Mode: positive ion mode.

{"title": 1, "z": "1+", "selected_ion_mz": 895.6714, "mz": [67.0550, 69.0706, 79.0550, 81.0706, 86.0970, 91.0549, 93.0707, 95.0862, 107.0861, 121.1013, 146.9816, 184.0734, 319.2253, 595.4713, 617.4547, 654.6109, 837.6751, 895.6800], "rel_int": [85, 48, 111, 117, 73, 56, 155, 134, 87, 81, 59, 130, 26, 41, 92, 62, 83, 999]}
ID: Fragments with one fitting formula: 121.1013 C9H13+, 107.0861 C8H11+, 95.0862 C7H11+, 93.0707 C7H9+, 91.0549 C7H7+, 86.0970 C5H12N+, 81.0706 C6H9+, 79.0550 C6H7+, 69.0706 C5H9+, 67.0550 C5H7+. Elutes at 902 s.

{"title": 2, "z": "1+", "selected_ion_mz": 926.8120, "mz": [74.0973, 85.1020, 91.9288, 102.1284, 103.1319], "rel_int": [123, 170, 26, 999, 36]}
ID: Ion formula probably C59H108NO6+. Class: Glycerolipids. Elutes at 933 s.
Assigned peaks: 85.1020 = C6H13+

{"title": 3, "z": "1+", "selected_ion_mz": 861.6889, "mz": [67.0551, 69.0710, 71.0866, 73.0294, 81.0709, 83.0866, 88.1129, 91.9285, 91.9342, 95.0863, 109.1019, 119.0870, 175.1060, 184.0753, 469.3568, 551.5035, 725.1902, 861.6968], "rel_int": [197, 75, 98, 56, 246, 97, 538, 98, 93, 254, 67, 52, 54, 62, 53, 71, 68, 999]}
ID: Ion formula probably C54H94NaO6+. Class: Glycerolipids. This ion alone may not settle the call. Elutes at 944 s.
Assigned peaks: 861.6968 = C54H94NaO6+ (precursor); 469.3568 = C27H49O6+; 119.0870 = C9H11+; 109.1019 = C8H13+; 95.0863 = C7H11+; 83.0866 = C6H11+; 81.0709 = C6H9+; 73.0294 = C3H5O2+; 71.0866 = C5H11+; 69.0710 = C5H9+; 67.0551 = C5H7+

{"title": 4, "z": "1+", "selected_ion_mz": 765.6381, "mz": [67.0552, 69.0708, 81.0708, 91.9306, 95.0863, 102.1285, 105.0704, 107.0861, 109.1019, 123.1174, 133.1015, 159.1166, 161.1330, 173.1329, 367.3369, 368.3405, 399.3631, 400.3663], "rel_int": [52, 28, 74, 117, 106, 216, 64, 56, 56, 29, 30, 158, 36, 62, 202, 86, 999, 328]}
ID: Fragments with one fitting formula: 173.1329 C13H17+, 109.1019 C8H13+, 107.0861 C8H11+, 105.0704 C8H9+, 102.1285 C6H16N+, 95.0863 C7H11+, 81.0708 C6H9+, 67.0552 C5H7+. Elutes at 973 s.

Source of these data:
Species: Homo sapiens
Instrument: Q-Exactive
Preparation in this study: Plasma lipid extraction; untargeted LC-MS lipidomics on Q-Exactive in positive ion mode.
Clinical group: early-stage lung cancer
Method: positive mode LC-MS, Q-Exactive
Material: plasma
Study: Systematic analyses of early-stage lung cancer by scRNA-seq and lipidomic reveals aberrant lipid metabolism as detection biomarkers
